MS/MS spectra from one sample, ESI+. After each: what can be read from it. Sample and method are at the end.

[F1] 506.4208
81.071 11 C6H9+ | 95.086 7 C7H11+ | 109.102 5 C8H13+ | 121.102 4 | 123.117 5 C9H15+ | 149.096 9 C10H13O+ | 157.896 4 | 165.091 100 C10H13O2+ | 179.071 5 C10H11O3+ | 198.084 4
205.122 28 C13H17O2+ | 291.268 5 C20H35O+ | 302.996 4 | 415.319 6 | 425.341 10 | 443.353 68 C29H47O3+ (loss of C2H9NO)
What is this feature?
Best ion formula, uncertain: C31H56NO4+. Retention time: 7.9 min.
Candidates for C31H52O4 [M+NH4]+, with the chance of each: CCOC(=O)C(C)CCCC(C)CCCC(C)CCCC1(C)CCc2c(C)c(O)c(C)c(C)c2O1 (in silico) (0.16) | other (0.84)

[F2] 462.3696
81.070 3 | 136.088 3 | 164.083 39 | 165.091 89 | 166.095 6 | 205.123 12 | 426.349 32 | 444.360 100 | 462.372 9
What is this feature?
Mass differences fit H2O to 444.360, 2 H2O to 426.349. Tentative formulas, best first: C27H48N3O3+ (score 0.79, explains 96%); C25H53NO4P+ (score 0.09, explains 94%). Top candidate: [M+H]+ of C27H47N3O3. Assuming C27H48N3O3+: assigned ions: 444.360 C27H46N3O2+, 426.349 C27H44N3O+, 205.123 C13H17O2+, 165.091 C10H13O2+. Retention time: 7.4 min.

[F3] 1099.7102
84.045 7 C4H6NO+ | 96.045 6 C5H6NO+ | 97.029 5 C5H5O2+ | 98.061 5 C5H8NO+ | 108.045 6 C6H6NO+ | 126.055 42 C6H8NO2+ | 138.055 31 C7H8NO2+ | 144.066 40 C6H10NO3+ | 168.066 15 C8H10NO3+ | 186.076 54 C8H12NO4+
204.087 100 C8H14NO5+ | 264.269 12 C18H34N+ | 282.279 26 C18H36NO+ | 300.291 9 C18H38NO2+ | 366.141 8 C14H24NO10+ | 536.502 6 | 554.515 43 | 572.524 36
Identity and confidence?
Best ion formula, uncertain: C54H103N2O20+. Retention time: 7.7 min.

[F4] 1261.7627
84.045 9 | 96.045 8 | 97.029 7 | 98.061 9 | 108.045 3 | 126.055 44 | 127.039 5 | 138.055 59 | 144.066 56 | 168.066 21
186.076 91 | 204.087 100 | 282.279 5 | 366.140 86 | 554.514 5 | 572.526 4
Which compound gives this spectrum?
Low-mass fragments fit 168.066 C8H10NO3+, 144.066 C6H10NO3+, 138.055 C7H8NO2+, 127.039 C6H7O3+, 126.055 C6H8NO2+, 98.061 C5H8NO+, 97.029 C5H5O2+, 96.045 C5H6NO+, 84.045 C4H6NO+. Retention time: 7.5 min.

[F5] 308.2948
81.071 65 C6H9+ | 83.086 47 C6H11+ | 93.070 17 C7H9+ | 95.086 84 C7H11+ | 97.102 46 C7H13+ | 107.086 22 C8H11+ | 109.102 58 C8H13+ | 114.092 16 C6H12NO+ | 121.101 25 | 123.117 27 C9H15+
133.101 22 C10H13+ | 135.117 24 C10H15+ | 137.133 21 C10H17+ | 147.117 15 C11H15+ | 161.132 23 C12H17+ | 273.258 56 C20H33+ (loss of H2O + NH3) | 291.269 100 C20H35O+ (loss of NH3) | 308.294 59 C20H38NO+ (precursor)
Identity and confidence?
A weak lead: FA 20:2 amide, C20H37NO, [M+H]+. Retention time: 7.4 min.

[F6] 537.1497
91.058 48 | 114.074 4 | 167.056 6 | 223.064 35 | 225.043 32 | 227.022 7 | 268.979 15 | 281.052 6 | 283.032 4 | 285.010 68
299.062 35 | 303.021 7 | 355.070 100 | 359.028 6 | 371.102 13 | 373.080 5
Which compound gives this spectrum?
Reads as siloxane background ion. Retention time: 7.8 min.

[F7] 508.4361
81.070 4 | 83.086 5 C6H11+ | 95.086 4 | 97.102 5 C7H13+ | 109.102 3 | 111.117 3 | 149.096 6 C10H13O+ | 163.112 5 C11H15O+ | 165.091 100 C10H13O2+ | 177.091 5 C11H13O2+
191.107 6 C12H15O2+ | 203.107 4 C13H15O2+ | 205.122 14 C13H17O2+ | 219.138 4 | 345.279 4 | 427.357 75 C29H47O2+ (loss of C2H11NO2)
Annotation?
Likely formula C31H54O4 ([M+NH4]+, ion C31H58NO4+). Class: Prenol lipids. Retention time: 7.6 min.

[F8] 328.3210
81.071 11 C6H9+ | 83.086 5 C6H11+ | 85.102 11 C6H13+ | 93.070 2 | 95.086 16 C7H11+ | 97.102 6 C7H13+ | 109.102 8 C8H13+ | 111.117 2 | 121.101 3 | 123.117 4 C9H15+
139.112 4 C9H15O+ | 261.223 3 | 267.271 2 | 279.233 15 | 310.310 19 C20H40NO+ (loss of H2O) | 311.260 4 | 311.294 65 C20H39O2+ (loss of NH3) | 328.321 100 C20H42NO2+ (precursor)
Best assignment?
[M+H]+ of C20H41NO2; probably NAE 18:0, CCCCCCCCCCCCCCCCCC(=O)NCCO or a near isomer. Retention time: 7.4 min.
Candidates for C20H41NO2 [M+H]+, with the chance of each: NAE 18:0, CCCCCCCCCCCCCCCCCC(=O)NCCO (0.80) | other (0.20)

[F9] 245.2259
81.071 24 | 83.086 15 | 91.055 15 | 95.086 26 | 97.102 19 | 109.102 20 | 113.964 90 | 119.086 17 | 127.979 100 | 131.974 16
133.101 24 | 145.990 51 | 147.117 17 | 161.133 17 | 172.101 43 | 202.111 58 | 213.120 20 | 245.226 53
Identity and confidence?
The ion is C18H29+. Possibly formed in the source. Some main peaks are unassigned, so the spectrum may be mixed. Retention time: 7.7 min.

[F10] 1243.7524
84.045 9 C4H6NO+ | 85.029 3 | 96.045 8 C5H6NO+ | 97.029 6 C5H5O2+ | 98.061 8 C5H8NO+ | 108.045 4 | 126.055 45 C6H8NO2+ | 127.039 5 C6H7O3+ | 138.055 59 C7H8NO2+ | 144.066 54 C6H10NO3+
168.066 21 C8H10NO3+ | 186.076 87 C8H12NO4+ | 204.087 100 C8H14NO5+ | 252.269 5 C17H34N+ | 264.269 23 C18H34N+ | 366.140 88 C14H24NO10+ | 536.503 4
What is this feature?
Tentatively iGb4Cer t18:0/16:1, CCCCCCC=CCCCCCCCC(=O)NC(COC1OC(CO)C(OC2OC(CO)C(O)C(OC3OC(CO)C(O)C(OC4OC(CO)C(O)C(O)C4NC(C)=O)C3O)C2O)C(O)C1O)C(O)C(O)CCCCCCCCCCCCCC or a related isomer (C60H110N2O24, [M+H]+). Class: Sphingolipids. Retention time: 7.8 min.

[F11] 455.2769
83.086 6 C6H11+ | 97.102 6 C7H13+ | 98.985 42 H4O4P+ | 111.117 4 | 155.011 100 C3H8O5P+ | 173.021 16 C3H10O6P+ | 229.047 14 C6H14O7P+
Annotation?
A weak lead: LPG O-15:1, C21H43O8P, [M+H]+. Retention time: 7.8 min.

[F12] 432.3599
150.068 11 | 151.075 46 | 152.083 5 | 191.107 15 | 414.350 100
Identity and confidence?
Mass differences fit H2O to 414.350. Tentative formulas, best first: C24H51NO3P+ (score 0.18, explains 96%). Retention time: 7.9 min.

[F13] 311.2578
81.071 38 C6H9+ | 93.070 13 C7H9+ | 95.086 37 C7H11+ | 99.081 51 C6H11O+ | 107.086 13 C8H11+ | 109.102 17 C8H13+ | 121.102 23 | 123.117 11 C9H15+ | 131.086 12 C10H11+ | 135.117 11 C10H15+
139.112 18 C9H15O+ | 147.117 59 C11H15+ | 163.148 12 C12H19+ | 165.128 17 C11H17O+ | 243.211 24 C18H27+ (loss of CH8O3) | 261.221 33 C18H29O+ (loss of CH6O2) | 270.279 15 | 279.232 100 C18H31O2+ (loss of CH4O)
Annotation?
A weak lead: FA 18:2;O methyl ester, C19H34O3, [M+H]+. Retention time: 7.4 min.

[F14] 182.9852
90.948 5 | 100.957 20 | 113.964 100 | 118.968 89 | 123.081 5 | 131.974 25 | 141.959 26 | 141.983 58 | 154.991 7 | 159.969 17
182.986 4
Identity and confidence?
Reads as iron adduct ion (FeC5H7N2O2+). Retention time: 7.7 min.

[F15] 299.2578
81.071 100 C6H9+ | 83.086 72 C6H11+ | 95.086 61 C7H11+ | 97.102 78 C7H13+ | 107.086 31 C8H11+ | 109.102 51 C8H13+ | 111.117 36 C8H15+ | 119.086 20 C9H11+ | 123.117 58 C9H15+ | 133.101 30 C10H13+
141.127 86 C9H17O+ | 147.117 21 C11H15+ | 161.133 19 C12H17+ | 245.227 50 C18H29+ (loss of 3 H2O) | 253.253 27 C17H33O+ (loss of CH2O2) | 263.237 43 C18H31O+ (loss of 2 H2O) | 281.248 22 C18H33O2+ (loss of H2O) | 299.258 58 C18H35O3+ (precursor)
Annotation?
Likely formula C18H34O3 ([M+H]+, ion C18H35O3+). Retention time: 7.7 min.
Candidates for C18H34O3 [M+H]+, with the chance of each: FA 18:1+1O, CCCCCCCCC1OC1CCCCCCCC(=O)O (0.16) | 10-Oxooctadecanoic acid, CCCCCCCCC(=O)CCCCCCCCC(=O)O (0.05) | 12-Oxooctadecanoic acid, CCCCCCC(=O)CCCCCCCCCCC(=O)O (0.04) | other (0.75)

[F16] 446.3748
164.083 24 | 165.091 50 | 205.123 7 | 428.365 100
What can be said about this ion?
Mass differences fit H2O to 428.365. Tentative formulas, best first: C27H48N3O2+ (score 0.67, explains 95%). Top candidate: [M+H]+ of C27H47N3O2. Assuming C27H48N3O2+: main product ions: 428.365 C27H46N3O+, 205.123 C13H17O2+, 165.091 C10H13O2+. Retention time: 8.1 min.

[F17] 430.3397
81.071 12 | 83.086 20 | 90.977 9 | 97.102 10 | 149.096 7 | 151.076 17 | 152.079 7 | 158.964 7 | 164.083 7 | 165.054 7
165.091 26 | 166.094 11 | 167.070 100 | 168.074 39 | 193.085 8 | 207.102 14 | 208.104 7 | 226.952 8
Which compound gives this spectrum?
Best ion formula, uncertain: C28H45O3+. What was isolated is the M+1 isotope of that ion. Retention time: 7.7 min.

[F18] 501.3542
78.957 1 | 131.147 1 | 203.068 2 C10H12NaO3+ | 314.105 2 | 321.276 6 | 453.335 2 C28H46NaO3+ (loss of CH4O2) | 483.344 13 C29H48NaO4+ (loss of H2O) | 501.358 100 C29H50NaO5+ (precursor)
Identity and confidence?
Likely formula C29H50O5 ([M+Na]+, ion C29H50NaO5+). Retention time: 7.4 min.

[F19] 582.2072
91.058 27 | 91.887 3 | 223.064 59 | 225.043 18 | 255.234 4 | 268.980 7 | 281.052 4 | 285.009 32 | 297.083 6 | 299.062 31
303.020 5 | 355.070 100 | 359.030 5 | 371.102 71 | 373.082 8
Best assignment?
Reads as siloxane background ion. Retention time: 7.8 min.

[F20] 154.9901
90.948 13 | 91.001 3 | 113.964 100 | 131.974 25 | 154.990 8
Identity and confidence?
Reads as iron adduct ion (FeC4H7N2O+). Retention time: 7.5 min.

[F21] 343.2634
81.071 21 C6H9+ | 91.055 16 C7H7+ | 93.070 21 C7H9+ | 95.086 18 C7H11+ | 105.070 15 C8H9+ | 107.086 20 C8H11+ | 119.086 19 C9H11+ | 121.101 22 | 131.086 23 C10H11+ | 133.102 18 C10H13+
145.101 22 C11H13+ | 147.117 18 C11H15+ | 161.133 19 C12H17+ | 173.133 18 C13H17+ | 269.227 18 C20H29+ (loss of C3H6O2) | 293.227 20 C22H29+ (loss of CH6O2) | 311.237 22 C22H31O+ (loss of CH4O) | 343.263 100 C23H35O2+ (precursor)
What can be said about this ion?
A weak lead: FA 22:6 methyl ester, C23H34O2, [M+H]+. Retention time: 8.1 min.

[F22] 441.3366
81.071 15 C6H9+ | 83.086 5 C6H11+ | 95.086 14 C7H11+ | 97.102 4 C7H13+ | 107.086 5 C8H11+ | 109.102 11 C8H13+ | 119.086 4 C9H11+ | 123.117 8 C9H15+ | 137.133 4 C10H17+ | 149.096 25 C10H13O+
149.133 4 C11H17+ | 159.117 4 C12H15+ | 163.112 9 C11H15O+ | 165.091 100 C10H13O2+ | 177.091 9 C11H13O2+ | 191.107 10 C12H15O2+ | 205.122 12 C13H17O2+ | 425.342 6
Annotation?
Tentatively 13'-hydroxy-alpha-tocotrienol, CC(=CCCC(C)=CCCC(C)=CCCC1(C)CCc2c(C)c(O)c(C)c(C)c2O1)CO or a related isomer (C29H44O3, [M+H]+). Class: Prenol lipids. Retention time: 7.4 min.
Candidates for C29H44O3 [M+H]+, with the chance of each: 13'-hydroxy-alpha-tocotrienol, CC(=CCCC(C)=CCCC(C)=CCCC1(C)CCc2c(C)c(O)c(C)c(C)c2O1)CO (0.34) | Vatiquinone, CC(C)=CCCC(C)=CCCC(C)=CCCC(C)(O)CCC1=C(C)C(=O)C(C)=C(C)C1=O (0.06) | other (0.60)

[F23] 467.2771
81.071 6 C6H9+ | 83.086 5 C6H11+ | 85.102 7 C6H13+ | 95.086 10 C7H11+ | 97.102 3 | 98.985 13 H4O4P+ | 109.102 6 C8H13+ | 123.117 4 | 155.011 38 C3H8O5P+ | 313.274 100 C19H37O3+
426.341 4 | 449.266 11 C22H42O7P+ (loss of H2O)
Which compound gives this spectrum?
Best ion formula, uncertain: C22H44O8P+. Retention time: 8.1 min.

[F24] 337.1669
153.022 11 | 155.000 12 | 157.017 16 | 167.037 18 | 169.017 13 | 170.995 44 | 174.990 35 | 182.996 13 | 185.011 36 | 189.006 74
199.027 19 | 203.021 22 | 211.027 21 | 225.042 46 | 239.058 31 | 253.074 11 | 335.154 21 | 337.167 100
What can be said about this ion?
Reads as metal adduct ion. Retention time: 7.5 min.

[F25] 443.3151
81.071 6 C6H9+ | 83.086 3 | 95.086 12 C7H11+ | 107.086 4 C8H11+ | 109.102 8 C8H13+ | 121.101 5 | 149.133 4 C11H17+ | 151.075 100 C9H11O2+ | 163.148 4 C12H19+ | 165.091 16 C10H13O2+
177.091 12 C11H13O2+ | 179.070 5 C10H11O3+ | 191.107 52 C12H15O2+ | 203.107 3 | 205.122 34 C13H17O2+ | 237.185 3 | 425.300 6 | 443.313 4 C28H43O4+ (precursor)
What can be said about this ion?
Tentatively CC(=CCCC1(C)CCc2c(C)c(O)cc(C)c2O1)CCC=C(C)CCCC(C)C(=O)O or a related isomer (C28H42O4, [M+H]+). Class: Prenol lipids. Retention time: 7.3 min.
Candidates for C28H42O4 [M+H]+, with the chance of each: CC(=CCCC1(C)CCc2c(C)c(O)cc(C)c2O1)CCC=C(C)CCCC(C)C(=O)O (0.08) | COc1cc(C)c2c(c1)CCC(C)(CCC=C(C)CCC=C(C)CCCC(C)C(=O)O)O2 (0.08) | CC(=CCCC1(C)CCc2cc(O)c(C)c(C)c2O1)CCC=C(C)CCCC(C)C(=O)O (in silico) (0.07) | COC(=O)C(C)CCCC(C)=CCCC(C)=CCCC1(C)CCc2cc(O)cc(C)c2O1 (0.04) | other (0.73)

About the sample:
Organism: Mus musculus
Mass spectrometer: Q Exactive
This injection: extract: methanol-water (4:1); material: feces; treatment: normal diet (control); diet phase: returned to normal diet; method: C18 reverse phase, ESI positive, Q Exactive, microflow; health: healthy; time: day 4
Project: 09182020 Mouse diet study microflow
